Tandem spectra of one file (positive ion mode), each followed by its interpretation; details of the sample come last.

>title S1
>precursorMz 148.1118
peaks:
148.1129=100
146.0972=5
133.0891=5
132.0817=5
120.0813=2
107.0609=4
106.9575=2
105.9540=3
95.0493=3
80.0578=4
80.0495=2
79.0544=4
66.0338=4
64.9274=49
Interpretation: Tentative composition C10H14N+. The call may need more than this one scan. RT = 1067 s

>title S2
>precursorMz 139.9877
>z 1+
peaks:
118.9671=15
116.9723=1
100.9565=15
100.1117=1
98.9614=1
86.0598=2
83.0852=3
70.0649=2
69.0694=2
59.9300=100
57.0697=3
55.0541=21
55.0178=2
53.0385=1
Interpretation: Likely inorganic or metal-containing ion. This scan alone may not settle the call. Estimated probability 0.60. RT = 1072 s

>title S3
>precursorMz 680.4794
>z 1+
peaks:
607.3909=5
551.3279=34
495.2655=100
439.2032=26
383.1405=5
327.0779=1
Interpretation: [M+NH4]+ of C42H63O4P; a weak lead is Tris(2,4-di-tert-butylphenyl)phosphate, CC(C)(C)c1ccc(OP(=O)(Oc2ccc(C(C)(C)C)cc2C(C)(C)C)Oc2ccc(C(C)(C)C)cc2C(C)(C)C)c(C(C)(C)C)c1 or something close to it. Estimated probability 0.61. RT = 1072 s.
Fragment ions: m/z 383.1405 C22H24O4P+; m/z 439.2032 C26H32O4P+; m/z 495.2655 C30H40O4P+; m/z 551.3279 C34H48O4P+; m/z 607.3909 C38H56O4P+
Possible structures for C42H63O4P [M+NH4]+ (probability): 46% Tris(2,4-di-tert-butylphenyl)phosphate, CC(C)(C)c1ccc(OP(=O)(Oc2ccc(C(C)(C)C)cc2C(C)(C)C)Oc2ccc(C(C)(C)C)cc2C(C)(C)C)c(C(C)(C)C)c1; 3% tris(3,5-ditert-butylphenyl) phosphate, CC(C)(C)c1cc(OP(=O)(Oc2cc(C(C)(C)C)cc(C(C)(C)C)c2)Oc2cc(C(C)(C)C)cc(C(C)(C)C)c2)cc(C(C)(C)C)c1; 51% other

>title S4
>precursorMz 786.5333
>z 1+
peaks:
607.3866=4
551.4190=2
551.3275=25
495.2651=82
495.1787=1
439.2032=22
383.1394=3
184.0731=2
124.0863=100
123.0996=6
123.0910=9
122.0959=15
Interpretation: Fragments with one fitting formula: 124.0863 C6H10N3+, 123.0910 C7H11N2+, 122.0959 C8H12N+. RT = 1074 s

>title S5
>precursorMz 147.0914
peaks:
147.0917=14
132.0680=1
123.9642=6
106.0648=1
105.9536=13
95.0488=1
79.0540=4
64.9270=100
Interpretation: Tentative composition C9H11N2+. The call may need more than this one scan. Much of the strong signal is not assigned to this ion. RT = 1079 s

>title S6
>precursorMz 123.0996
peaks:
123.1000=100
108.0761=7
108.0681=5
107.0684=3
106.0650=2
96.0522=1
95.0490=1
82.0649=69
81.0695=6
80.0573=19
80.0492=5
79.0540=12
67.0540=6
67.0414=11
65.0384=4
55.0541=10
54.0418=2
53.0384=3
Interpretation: No annotation. RT = 1080 s

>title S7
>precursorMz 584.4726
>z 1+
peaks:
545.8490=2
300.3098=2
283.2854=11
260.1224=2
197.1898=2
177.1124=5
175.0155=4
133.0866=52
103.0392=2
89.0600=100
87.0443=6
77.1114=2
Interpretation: [M+NH4]+ of C30H62O9; a weak lead is CCCCCCCCCCCCCCOCCOCCOCCOCCOCCOCCOCCOCCO or something close to it. Class: Organooxygen compounds. Estimated probability 0.57. RT = 1082 s.
Fragment ions: m/z 87.0443 C4H7O2+; m/z 89.0600 C4H9O2+; m/z 133.0866 C6H13O3+; m/z 177.1124 C8H17O4+
Possible structures for C30H62O9 [M+NH4]+ (probability): 57% CCCCCCCCCCCCCCOCCOCCOCCOCCOCCOCCOCCOCCO; 6% CCCCCCCCCCCCOCC(C)OCC(C)OCCOCCOCCOCCOCCOCCO; 37% other

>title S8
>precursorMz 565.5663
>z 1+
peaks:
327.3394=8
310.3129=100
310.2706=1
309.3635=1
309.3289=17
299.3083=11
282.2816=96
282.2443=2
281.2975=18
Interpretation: Tentative composition C36H73N2O2+. This ion alone may not settle the call. RT = 1085 s

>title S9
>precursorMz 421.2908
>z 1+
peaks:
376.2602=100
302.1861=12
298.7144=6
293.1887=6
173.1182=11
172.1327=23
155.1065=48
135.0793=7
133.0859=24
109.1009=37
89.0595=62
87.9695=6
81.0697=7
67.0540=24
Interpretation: Fragments with one fitting formula: 172.1327 C9H18NO2+, 155.1065 C9H15O2+, 133.0859 C6H13O3+, 109.1009 C8H13+, 89.0595 C4H9O2+, 81.0697 C6H9+, 67.0540 C5H7+. Commonly read as 133.0859 (polyethylene glycol unit), 89.0595 (polyethylene glycol unit), though other structures fit. RT = 1086 s

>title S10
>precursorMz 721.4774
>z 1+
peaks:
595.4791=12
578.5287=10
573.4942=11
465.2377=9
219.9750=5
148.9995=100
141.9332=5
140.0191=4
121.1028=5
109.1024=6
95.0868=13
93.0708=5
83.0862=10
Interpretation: Tentative composition C39H71NaO8P+. This ion alone may not settle the call. Estimated probability 0.55. RT = 1086 s.
Fragment ions: m/z 83.0862 C6H11+; m/z 465.2377 C23H39NaO6P+

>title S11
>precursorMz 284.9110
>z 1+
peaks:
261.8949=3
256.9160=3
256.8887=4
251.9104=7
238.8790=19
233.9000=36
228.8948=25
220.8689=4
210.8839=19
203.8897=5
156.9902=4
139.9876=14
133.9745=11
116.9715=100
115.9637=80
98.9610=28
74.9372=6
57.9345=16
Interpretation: Likely inorganic or metal-containing ion. Estimated probability 0.80. RT = 1086 s

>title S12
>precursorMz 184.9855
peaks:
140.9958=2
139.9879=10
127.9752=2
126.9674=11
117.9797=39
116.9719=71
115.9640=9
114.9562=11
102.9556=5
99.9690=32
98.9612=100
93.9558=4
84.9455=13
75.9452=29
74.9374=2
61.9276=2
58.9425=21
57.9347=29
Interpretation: Likely inorganic or metal-containing ion. Estimated probability 0.80. RT = 1086 s

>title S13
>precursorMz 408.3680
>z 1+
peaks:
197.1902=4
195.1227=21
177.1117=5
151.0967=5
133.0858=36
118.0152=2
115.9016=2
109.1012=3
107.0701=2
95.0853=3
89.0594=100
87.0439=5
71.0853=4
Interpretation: [M+NH4]+ of C22H46O5; a weak lead is 2-[2-[2-(2-tetradecoxyethoxy)ethoxy]ethoxy]ethanol, CCCCCCCCCCCCCCOCCOCCOCCOCCO or something close to it. Class: Organooxygen compounds. Estimated probability 0.65. RT = 1087 s.
Fragment ions: m/z 87.0439 C4H7O2+; m/z 151.0967 C6H15O4+; m/z 195.1227 C8H19O5+; m/z 197.1902 C13H25O+
Possible structures for C22H46O5 [M+NH4]+ (probability): 65% 2-[2-[2-(2-tetradecoxyethoxy)ethoxy]ethoxy]ethanol, CCCCCCCCCCCCCCOCCOCCOCCOCCO; 35% other

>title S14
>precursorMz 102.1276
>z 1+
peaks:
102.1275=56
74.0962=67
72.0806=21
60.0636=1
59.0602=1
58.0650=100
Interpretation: Likely Triethylamine, CCN(CC)CC (C6H15N, [M+H]+). Class: Organonitrogen compounds. Estimated probability 0.77. RT = 1091 s.
Fragment ions: m/z 58.0650 C3H8N+; m/z 72.0806 C4H10N+; m/z 74.0962 C4H12N+; m/z 102.1275 C6H16N+ (precursor)
Possible structures for C6H15N [M+H]+ (probability): 77% Triethylamine, CCN(CC)CC; 23% other

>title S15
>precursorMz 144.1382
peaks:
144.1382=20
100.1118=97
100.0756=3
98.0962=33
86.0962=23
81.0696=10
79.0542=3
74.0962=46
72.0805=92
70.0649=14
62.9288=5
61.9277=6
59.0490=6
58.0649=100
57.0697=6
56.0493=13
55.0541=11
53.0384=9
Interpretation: Ion C8H18NO+, likely [M+H]+ of C8H17NO; structure open. Estimated probability 0.89. RT = 1092 s.
Fragment ions: m/z 53.0384 C4H5+; m/z 55.0541 C4H7+; m/z 56.0493 C3H6N+; m/z 57.0697 C4H9+; m/z 58.0649 C3H8N+; m/z 59.0490 C3H7O+; m/z 70.0649 C4H8N+; m/z 72.0805 C4H10N+; m/z 74.0962 C4H12N+; m/z 81.0696 C6H9+; m/z 86.0962 C5H12N+; m/z 98.0962 C6H12N+; m/z 100.1118 C6H14N+; m/z 144.1382 C8H18NO+ (precursor)
Possible structures for C8H17NO [M+H]+ (probability): 26% 3-(diethylamino)butan-2-one, CCN(CC)C(C)C(C)=O; 74% other

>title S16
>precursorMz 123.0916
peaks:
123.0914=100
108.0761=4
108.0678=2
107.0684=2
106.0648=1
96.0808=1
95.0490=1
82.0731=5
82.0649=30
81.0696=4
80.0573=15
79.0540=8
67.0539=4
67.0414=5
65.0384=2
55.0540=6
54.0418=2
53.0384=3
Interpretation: Fragments with one fitting formula: 82.0649 C5H8N+, 81.0696 C6H9+, 79.0540 C6H7+, 67.0539 C5H7+, 65.0384 C5H5+, 55.0540 C4H7+, 53.0384 C4H5+. RT = 1094 s

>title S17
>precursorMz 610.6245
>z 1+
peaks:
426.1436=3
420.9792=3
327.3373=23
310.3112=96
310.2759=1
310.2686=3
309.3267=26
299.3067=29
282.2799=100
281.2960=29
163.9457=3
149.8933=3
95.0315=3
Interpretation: Tentative composition C38H80N3O2+. This ion alone may not settle the call. RT = 1094 s

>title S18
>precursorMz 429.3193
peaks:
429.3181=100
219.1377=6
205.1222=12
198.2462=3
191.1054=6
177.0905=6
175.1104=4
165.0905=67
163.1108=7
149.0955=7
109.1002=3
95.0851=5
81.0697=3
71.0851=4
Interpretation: Candidate ion formulas, none certain: C22H46NaO6+ (78% of fragment height). Fragments with one fitting formula: 149.0955 C10H13O+, 95.0851 C7H11+, 81.0697 C6H9+, 71.0851 C5H11+. RT = 1096 s

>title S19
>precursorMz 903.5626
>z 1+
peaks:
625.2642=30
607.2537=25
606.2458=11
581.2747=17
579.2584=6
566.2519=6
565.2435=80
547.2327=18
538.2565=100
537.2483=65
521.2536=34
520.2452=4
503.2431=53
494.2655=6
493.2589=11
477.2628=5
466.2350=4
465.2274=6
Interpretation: [M+H]+ of C55H74N4O7; a weak lead is C=Cc1c(C)c2cc3nc(c4c5nc(cc6[nH]c(cc1[nH]2)c(C)c6CC)C(C)=C5C(=O)OC4(O)C(=O)OC)C(CCC(=O)OCC=C(C)CCCC(C)CCCC(C)CCCC(C)C)C3C or something close to it. Class: Tetrapyrroles and derivatives. Estimated probability 0.60. RT = 1102 s.
Fragment ions: m/z 537.2483 C32H33N4O4+; m/z 547.2327 C33H31N4O4+; m/z 565.2435 C33H33N4O5+; m/z 566.2519 C35H36NO6+; m/z 579.2584 C34H35N4O5+; m/z 581.2747 C34H37N4O5+; m/z 607.2537 C35H35N4O6+; m/z 625.2642 C35H37N4O7+
Possible structures for C55H74N4O7 [M+H]+ (probability): 60% C=Cc1c(C)c2cc3nc(c4c5nc(cc6[nH]c(cc1[nH]2)c(C)c6CC)C(C)=C5C(=O)OC4(O)C(=O)OC)C(CCC(=O)OCC=C(C)CCCC(C)CCCC(C)CCCC(C)C)C3C; 40% other

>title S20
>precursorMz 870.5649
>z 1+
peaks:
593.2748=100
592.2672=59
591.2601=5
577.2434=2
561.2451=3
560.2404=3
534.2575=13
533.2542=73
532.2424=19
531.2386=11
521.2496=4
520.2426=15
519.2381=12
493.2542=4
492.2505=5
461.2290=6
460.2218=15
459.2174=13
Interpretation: Tentatively the lipid PC 42:10;O (C50H80NO9P, [M+H]+). This scan alone may not settle the call. Estimated probability 0.69. RT = 1108 s.
Fragment ions: m/z 459.2174 C29H31O5+; m/z 461.2290 C22H38O8P+; m/z 492.2505 C26H39NO6P+; m/z 493.2542 C23H42O9P+; m/z 519.2381 C27H38NO7P+•; m/z 531.2386 C28H38NO7P+•; m/z 533.2542 C28H40NO7P+•; m/z 592.2672 C30H43NO9P+; m/z 593.2748 C30H44NO9P+•

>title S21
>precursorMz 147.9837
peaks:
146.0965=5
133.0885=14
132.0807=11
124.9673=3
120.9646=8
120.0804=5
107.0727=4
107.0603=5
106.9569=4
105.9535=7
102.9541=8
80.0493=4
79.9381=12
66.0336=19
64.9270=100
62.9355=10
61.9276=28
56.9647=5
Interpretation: Likely inorganic or metal-containing ion. Estimated probability 0.80. RT = 1108 s

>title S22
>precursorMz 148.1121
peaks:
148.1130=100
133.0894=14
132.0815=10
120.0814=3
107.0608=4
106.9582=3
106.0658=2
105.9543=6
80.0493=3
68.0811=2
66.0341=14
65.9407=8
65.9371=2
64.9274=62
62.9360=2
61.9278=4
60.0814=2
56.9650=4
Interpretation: Tentative composition C10H14N+. The call may need more than this one scan. RT = 1108 s

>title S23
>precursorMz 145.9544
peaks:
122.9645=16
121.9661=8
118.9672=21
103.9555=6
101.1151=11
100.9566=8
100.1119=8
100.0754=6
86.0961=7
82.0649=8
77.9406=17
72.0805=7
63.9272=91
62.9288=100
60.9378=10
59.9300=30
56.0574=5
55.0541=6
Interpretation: Likely inorganic or metal-containing ion. Estimated probability 0.80. RT = 1108 s

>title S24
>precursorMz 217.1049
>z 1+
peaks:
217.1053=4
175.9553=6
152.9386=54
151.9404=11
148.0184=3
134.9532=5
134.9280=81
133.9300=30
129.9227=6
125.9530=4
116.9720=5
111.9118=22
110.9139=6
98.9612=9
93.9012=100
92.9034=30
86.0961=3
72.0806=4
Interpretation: Likely inorganic or metal-containing ion. Estimated probability 0.80. RT = 1108 s

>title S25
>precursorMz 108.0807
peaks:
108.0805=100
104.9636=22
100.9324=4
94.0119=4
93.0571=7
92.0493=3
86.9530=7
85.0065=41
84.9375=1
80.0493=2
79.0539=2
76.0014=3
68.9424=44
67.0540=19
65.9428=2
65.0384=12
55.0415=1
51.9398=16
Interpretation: Ion formula C7H10N+; adduct and structure open. RT = 1109 s

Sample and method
Organism: Piper
Mass spectrometer: Orbitrap ID-X
Preparation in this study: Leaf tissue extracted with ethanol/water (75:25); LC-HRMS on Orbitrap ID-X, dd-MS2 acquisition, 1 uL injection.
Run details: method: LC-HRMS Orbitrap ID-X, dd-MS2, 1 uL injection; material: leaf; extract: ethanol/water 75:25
Data set: Piper Plants LC-HRMS Screening
Accession: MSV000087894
